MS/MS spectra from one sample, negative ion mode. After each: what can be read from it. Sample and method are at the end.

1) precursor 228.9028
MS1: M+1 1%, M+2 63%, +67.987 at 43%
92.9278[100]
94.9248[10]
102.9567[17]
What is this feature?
Reads as inorganic or metal-containing ion. Eluted at 42 s. Collision energy 40.

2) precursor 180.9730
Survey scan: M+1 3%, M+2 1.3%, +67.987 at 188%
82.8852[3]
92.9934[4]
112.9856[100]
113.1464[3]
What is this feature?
[M-H+HCOONa]- of C2HF3O2; best candidate, uncertain: Trifluoroacetic acid, O=C(O)C(F)(F)F. Another ion of the same compound would help confirm this. Eluted at 40 s. Collision energy 40.
Peak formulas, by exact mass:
  m/z 112.9856 C2F3O2- (loss of CHNaO2)

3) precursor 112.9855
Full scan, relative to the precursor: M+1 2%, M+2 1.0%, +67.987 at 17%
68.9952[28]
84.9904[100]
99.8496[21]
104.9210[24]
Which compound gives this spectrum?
C2F3O2-; most likely C2HF3O2 as [M-H]-. No structure assigned. Eluted at 40 s. Collision energy 40.
Peak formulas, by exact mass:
  m/z 84.9904 CF3O- (loss of CO)
  m/z 68.9952 CF3- (loss of CO2)
Candidates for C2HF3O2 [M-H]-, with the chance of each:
  37% Trifluoroacetic acid, O=C(O)C(F)(F)F
  15% 2,2-difluoro-2-hydroxyacetyl fluoride, O=C(F)C(O)(F)F
  8% fluoro 2,2-difluoroacetate, O=C(OF)C(F)F
  40% not listed

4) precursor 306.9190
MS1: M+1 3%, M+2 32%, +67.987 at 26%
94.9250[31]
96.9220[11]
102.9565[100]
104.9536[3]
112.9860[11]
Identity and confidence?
Reads as inorganic or metal-containing ion. Eluted at 41 s. Collision energy 40.

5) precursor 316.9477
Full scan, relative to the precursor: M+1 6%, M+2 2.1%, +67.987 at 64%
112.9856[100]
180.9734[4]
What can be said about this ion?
Reads as inorganic or metal-containing ion. Eluted at 39 s. Collision energy 40.

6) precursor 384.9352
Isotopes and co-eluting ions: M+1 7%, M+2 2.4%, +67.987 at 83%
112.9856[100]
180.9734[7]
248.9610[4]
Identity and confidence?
Reads as salt cluster ion (C6O6F9Na2-). Eluted at 40 s. Collision energy 40.

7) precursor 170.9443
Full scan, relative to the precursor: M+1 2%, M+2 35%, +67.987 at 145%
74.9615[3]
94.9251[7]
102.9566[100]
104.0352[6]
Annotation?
Reads as inorganic or metal-containing ion. Eluted at 41 s. Collision energy 40.

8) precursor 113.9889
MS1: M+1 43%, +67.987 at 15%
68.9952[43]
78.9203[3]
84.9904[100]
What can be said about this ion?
C2F3O2-; most likely C2HF3O2 as [M-H]-. No structure assigned. The selected precursor is its M+1 isotope peak. Eluted at 40 s. Collision energy 40.

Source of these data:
Organism or sample type: Canis lupus familiaris
MS platform: Thermo Q Exactive Orbitrap
Material: serum
Sample: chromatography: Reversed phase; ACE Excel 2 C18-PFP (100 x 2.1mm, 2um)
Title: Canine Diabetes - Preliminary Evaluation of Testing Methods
